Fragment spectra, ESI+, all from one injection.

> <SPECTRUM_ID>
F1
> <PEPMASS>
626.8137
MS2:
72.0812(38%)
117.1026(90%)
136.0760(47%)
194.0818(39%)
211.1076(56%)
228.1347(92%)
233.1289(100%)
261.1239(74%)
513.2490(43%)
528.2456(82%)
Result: Fragments with one fitting formula: 136.0760 C8H10NO+, 117.1026 C5H13N2O+, 72.0812 C4H10N+. Possible markers: 136.0760 (tyrosine immonium). Observed at 227 s.

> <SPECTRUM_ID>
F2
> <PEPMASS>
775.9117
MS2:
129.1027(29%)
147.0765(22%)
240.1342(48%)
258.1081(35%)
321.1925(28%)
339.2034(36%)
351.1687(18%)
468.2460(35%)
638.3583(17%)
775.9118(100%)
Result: Fragments with one fitting formula: 147.0765 C5H11N2O3+, 129.1027 C6H13N2O+. Observed at 228 s.

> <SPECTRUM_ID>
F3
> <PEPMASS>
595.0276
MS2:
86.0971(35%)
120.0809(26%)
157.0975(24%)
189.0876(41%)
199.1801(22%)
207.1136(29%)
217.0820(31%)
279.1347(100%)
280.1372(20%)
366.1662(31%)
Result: Fragments with one fitting formula: 157.0975 C7H13N2O2+, 120.0809 C8H10N+, 86.0971 C5H12N+. Possible markers: 120.0809 (phenylalanine immonium), 86.0971 (leucine or isoleucine immonium). Observed at 228 s.

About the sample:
Organism or sample type: Homo sapiens
MS platform: maXis
Material: blood plasma
Mdd onset: After HIV
Clinical group: HIV+, Lifetime MDD
Dataset: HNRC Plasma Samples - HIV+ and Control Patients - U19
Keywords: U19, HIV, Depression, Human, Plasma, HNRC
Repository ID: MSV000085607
